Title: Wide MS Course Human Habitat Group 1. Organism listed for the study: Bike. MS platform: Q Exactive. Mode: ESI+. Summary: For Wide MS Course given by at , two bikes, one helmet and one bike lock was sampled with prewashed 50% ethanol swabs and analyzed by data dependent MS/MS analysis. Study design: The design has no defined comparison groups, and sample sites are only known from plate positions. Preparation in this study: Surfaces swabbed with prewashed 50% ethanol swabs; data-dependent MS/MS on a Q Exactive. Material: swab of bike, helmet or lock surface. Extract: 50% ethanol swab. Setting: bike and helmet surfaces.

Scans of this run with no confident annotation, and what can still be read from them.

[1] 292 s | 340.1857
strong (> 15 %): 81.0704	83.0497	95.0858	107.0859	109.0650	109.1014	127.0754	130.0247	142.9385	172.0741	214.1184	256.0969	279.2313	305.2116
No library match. No confident formula. By mass alone: 127.0754 C7H11O2+, 109.1014 C8H13+, 109.0650 C7H9O+, 107.0859 C8H11+, 95.0858 C7H11+, 83.0497 C5H7O+, 81.0704 C6H9+.

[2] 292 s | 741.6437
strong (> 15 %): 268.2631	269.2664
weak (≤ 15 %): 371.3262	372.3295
Tentative composition C42H85N4O6+. Estimated probability 0.81.
Peaks: m/z 268.2631 C17H34NO+; m/z 371.3262 C21H43N2O3+
Possible structures for C21H42N2O3 [2M+H]+ (probability): Myristamidopropyl betaine, CCCCCCCCCCCCCC(=O)NCCC[N+](C)(C)CC(=O)[O-]: 30%; something else: 70%

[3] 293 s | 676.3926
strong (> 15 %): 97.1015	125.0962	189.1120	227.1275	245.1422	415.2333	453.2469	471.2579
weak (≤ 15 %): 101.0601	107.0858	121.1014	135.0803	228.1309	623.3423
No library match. No confident formula. By mass alone: 125.0962 C8H13O+, 121.1014 C9H13+, 107.0858 C8H11+, 101.0601 C5H9O2+, 97.1015 C7H13+.

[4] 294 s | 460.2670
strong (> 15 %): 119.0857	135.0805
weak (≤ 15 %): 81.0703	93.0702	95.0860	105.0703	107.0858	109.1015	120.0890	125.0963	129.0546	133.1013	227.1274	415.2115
Tentative composition C26H38NO6+. This scan alone may not settle the call. Estimated probability 0.62.
Peaks: m/z 81.0703 C6H9+; m/z 93.0702 C7H9+; m/z 95.0860 C7H11+; m/z 105.0703 C8H9+; m/z 107.0858 C8H11+; m/z 109.1015 C8H13+; m/z 119.0857 C9H11+; m/z 125.0963 C8H13O+; m/z 133.1013 C10H13+; m/z 135.0805 C9H11O+; m/z 227.1274 C12H19O4+; m/z 415.2115 C24H31O6+ (C2H7N lost)

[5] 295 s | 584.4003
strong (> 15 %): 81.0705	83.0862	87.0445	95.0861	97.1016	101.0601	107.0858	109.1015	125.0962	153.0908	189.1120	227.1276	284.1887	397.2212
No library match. No confident formula. By mass alone: 125.0962 C8H13O+, 109.1015 C8H13+, 107.0858 C8H11+, 101.0601 C5H9O2+, 97.1016 C7H13+, 95.0861 C7H11+, 87.0445 C4H7O2+, 83.0862 C6H11+, 81.0705 C6H9+.

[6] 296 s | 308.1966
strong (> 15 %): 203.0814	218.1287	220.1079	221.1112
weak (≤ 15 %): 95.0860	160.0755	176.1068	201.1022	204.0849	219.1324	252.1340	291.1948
Likely formula C16H25N3O3 ([M+H]+, ion C16H26N3O3+). Estimated probability 0.85.
Peaks: m/z 218.1287 C12H16N3O+ (C4H10O2 lost); m/z 220.1079 C11H14N3O2+ (C5H12O lost); m/z 252.1340 C12H18N3O3+ (C4H8 lost)

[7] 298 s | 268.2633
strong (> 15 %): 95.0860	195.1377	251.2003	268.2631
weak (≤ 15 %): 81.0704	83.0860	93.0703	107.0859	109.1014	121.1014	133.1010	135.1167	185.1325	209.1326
Tentative composition C17H34NO+. The call may need more than this one scan. Estimated probability 0.51.
Peaks: m/z 81.0704 C6H9+; m/z 83.0860 C6H11+; m/z 93.0703 C7H9+; m/z 95.0860 C7H11+; m/z 107.0859 C8H11+; m/z 109.1014 C8H13+; m/z 121.1014 C9H13+; m/z 133.1010 C10H13+; m/z 135.1167 C10H15+; m/z 268.2631 C17H34NO+ (precursor)

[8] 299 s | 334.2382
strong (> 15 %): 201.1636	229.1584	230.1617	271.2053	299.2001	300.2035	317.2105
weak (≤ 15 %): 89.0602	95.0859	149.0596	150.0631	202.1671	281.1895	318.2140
Tentative composition C20H32NO3+. Estimated probability 0.83.
Peaks: m/z 95.0859 C7H11+; m/z 149.0596 C9H9O2+; m/z 201.1636 C15H21+; m/z 229.1584 C16H21O+; m/z 271.2053 C19H27O+ (CH5NO2 lost); m/z 281.1895 C20H25O+ (2 H2O + NH3 lost); m/z 299.2001 C20H27O2+ (H2O + NH3 lost); m/z 317.2105 C20H29O3+ (NH3 lost)
